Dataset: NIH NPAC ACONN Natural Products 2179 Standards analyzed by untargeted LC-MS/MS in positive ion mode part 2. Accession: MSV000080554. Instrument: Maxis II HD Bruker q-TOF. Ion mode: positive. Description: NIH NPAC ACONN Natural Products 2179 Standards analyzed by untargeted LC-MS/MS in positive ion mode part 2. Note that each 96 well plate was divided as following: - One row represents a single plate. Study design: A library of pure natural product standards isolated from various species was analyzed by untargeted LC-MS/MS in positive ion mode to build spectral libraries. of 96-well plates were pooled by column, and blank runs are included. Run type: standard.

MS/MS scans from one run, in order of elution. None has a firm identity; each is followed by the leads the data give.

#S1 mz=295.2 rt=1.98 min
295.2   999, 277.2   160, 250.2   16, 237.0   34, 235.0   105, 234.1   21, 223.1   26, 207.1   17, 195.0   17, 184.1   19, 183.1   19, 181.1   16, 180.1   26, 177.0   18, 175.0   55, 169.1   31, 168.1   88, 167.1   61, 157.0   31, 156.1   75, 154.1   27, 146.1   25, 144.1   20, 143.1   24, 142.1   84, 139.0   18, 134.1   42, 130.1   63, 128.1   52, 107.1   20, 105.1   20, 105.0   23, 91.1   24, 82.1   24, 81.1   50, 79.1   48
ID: [M+H]+ of C19H22N2O; best candidate, uncertain: cinchonine, C=CC1CN2CCC1CC2C(O)c1ccnc2ccccc12. Likely class: Quinolines and derivatives. Confidence 0.56.
Candidates for C19H22N2O [M+H]+, with the chance of each: cinchonine, C=CC1CN2CCC1CC2C(O)c1ccnc2ccccc12, p=56%; C=CC1CCCN2C1CC2C(O)c1ccnc2ccccc12, p=6%; 6-ethenyl-2-quinolin-4-yl-1-azabicyclo[3.2.2]nonan-3-ol, C=CC1CN2CCC1CC(O)C2c1ccnc2ccccc12, p=5%; none of these, p=33%

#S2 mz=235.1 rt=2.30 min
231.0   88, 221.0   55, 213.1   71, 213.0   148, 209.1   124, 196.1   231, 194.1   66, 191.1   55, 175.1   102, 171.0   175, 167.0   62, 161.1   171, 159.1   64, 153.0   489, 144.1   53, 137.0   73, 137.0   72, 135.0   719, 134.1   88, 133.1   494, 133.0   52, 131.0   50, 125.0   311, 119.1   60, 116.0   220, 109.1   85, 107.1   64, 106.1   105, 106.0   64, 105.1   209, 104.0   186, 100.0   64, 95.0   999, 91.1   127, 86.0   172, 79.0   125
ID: Ion formula probably C12H11O5+. A better scan would help confirm this.

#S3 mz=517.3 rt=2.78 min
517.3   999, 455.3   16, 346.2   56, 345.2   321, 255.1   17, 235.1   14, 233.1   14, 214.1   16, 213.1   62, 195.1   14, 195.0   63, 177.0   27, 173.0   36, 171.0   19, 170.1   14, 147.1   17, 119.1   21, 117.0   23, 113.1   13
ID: [M+Na]+ of C23H42O11; a weak lead is CCC(C)C(CC(O)CC(=O)O)OC(=O)CC(O)CC(OC1OC(CO)C(O)C1O)C(C)CC or something close to it. Confidence 0.54.
Candidates for C23H42O11 [M+Na]+, with the chance of each: CCC(C)C(CC(O)CC(=O)O)OC(=O)CC(O)CC(OC1OC(CO)C(O)C1O)C(C)CC, p=54%; none of these, p=46%

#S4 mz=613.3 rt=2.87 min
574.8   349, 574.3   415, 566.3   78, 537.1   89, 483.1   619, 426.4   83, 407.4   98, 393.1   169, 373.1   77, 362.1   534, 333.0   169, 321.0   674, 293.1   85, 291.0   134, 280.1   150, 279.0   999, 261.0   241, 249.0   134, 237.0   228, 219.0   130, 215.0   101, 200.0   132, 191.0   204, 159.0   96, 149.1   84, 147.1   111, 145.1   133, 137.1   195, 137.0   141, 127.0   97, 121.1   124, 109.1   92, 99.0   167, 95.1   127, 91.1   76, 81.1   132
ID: [M+Na]+ of C32H46O10; a weak lead is CC(=O)OC(C)(C)C=CC(=O)C(C)(O)C1C(O)CC2(C)C3CC=C(C(C)(C)C(=O)O)C(CC(=O)O)C3(C)C(=O)CC12C or something close to it. This ion alone may not settle the call. Confidence 0.62.

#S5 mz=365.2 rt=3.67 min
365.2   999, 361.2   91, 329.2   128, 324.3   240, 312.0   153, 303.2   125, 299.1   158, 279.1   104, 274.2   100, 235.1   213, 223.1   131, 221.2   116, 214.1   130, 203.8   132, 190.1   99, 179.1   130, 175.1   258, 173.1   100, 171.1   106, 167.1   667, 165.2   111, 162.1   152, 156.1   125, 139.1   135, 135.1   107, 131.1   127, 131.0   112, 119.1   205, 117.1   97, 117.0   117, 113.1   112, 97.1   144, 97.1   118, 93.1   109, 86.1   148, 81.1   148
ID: Ion formula probably C21H33O5+. A better scan would help confirm this.

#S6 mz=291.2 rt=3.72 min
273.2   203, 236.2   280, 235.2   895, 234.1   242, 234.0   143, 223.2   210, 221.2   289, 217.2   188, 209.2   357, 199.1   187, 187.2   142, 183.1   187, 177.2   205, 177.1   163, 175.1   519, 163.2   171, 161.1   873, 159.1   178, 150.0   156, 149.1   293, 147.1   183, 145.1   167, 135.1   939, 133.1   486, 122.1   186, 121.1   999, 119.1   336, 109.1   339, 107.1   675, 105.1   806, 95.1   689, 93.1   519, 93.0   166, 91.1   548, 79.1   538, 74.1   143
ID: Ion formula probably C19H31O2+. Confidence 0.66.
Candidates for C19H30O2 [M+H]+, with the chance of each: androst-5-en-3beta,17beta-diol, CC12CCC(O)CC1=CCC1C2CCC2(C)C(O)CCC12, p=22%; 4-Androstenediol, CC12CCC(O)C=C1CCC1C2CCC2(C)C(O)CCC12, p=4%; Dihydrotestosterone, CC12CCC3C(CCC4CC(=O)CCC43C)C1CCC2O, p=4%; none of these, p=70%

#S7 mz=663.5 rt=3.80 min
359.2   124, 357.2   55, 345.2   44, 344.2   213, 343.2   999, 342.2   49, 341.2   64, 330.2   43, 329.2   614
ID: Ion formula probably C40H64NaO6+. Confidence 0.65.

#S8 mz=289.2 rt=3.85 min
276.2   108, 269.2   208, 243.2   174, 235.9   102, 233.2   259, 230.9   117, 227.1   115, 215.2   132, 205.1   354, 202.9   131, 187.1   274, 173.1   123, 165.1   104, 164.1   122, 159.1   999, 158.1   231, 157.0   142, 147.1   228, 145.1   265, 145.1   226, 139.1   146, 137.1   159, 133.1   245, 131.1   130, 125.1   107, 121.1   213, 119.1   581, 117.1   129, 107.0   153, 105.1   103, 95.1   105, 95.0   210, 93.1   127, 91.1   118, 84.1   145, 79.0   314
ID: Ion formula probably C19H29O2+.

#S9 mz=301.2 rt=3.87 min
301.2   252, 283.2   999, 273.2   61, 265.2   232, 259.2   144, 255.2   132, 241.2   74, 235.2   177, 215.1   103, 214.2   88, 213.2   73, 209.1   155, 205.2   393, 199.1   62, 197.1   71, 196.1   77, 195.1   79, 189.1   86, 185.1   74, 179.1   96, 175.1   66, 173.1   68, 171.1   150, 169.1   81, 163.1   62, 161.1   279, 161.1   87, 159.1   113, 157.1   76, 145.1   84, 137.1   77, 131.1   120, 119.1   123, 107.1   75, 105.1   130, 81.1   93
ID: Ion formula probably C20H29O2+. Confidence 0.84.

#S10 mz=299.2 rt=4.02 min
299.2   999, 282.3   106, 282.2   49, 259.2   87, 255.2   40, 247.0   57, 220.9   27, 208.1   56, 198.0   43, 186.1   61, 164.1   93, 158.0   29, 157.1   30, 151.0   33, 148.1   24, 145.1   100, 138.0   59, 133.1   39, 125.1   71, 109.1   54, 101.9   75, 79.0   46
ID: Ion formula probably C20H27O2+. A better scan would help confirm this.

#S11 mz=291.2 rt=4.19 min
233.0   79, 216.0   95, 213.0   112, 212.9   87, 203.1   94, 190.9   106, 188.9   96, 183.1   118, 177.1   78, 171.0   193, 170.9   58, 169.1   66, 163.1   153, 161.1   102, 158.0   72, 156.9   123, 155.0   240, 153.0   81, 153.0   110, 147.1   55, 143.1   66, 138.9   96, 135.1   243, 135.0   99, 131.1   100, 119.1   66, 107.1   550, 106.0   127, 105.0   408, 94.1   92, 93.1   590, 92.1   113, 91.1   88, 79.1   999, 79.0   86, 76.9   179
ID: Ion formula probably C19H31O2+. A better scan would help confirm this. Confidence 0.83.

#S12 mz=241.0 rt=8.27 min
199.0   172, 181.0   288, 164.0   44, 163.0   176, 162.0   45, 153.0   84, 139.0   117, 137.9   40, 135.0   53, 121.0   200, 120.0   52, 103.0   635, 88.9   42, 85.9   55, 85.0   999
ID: Likely inorganic or metal-containing ion. Confidence 0.80.
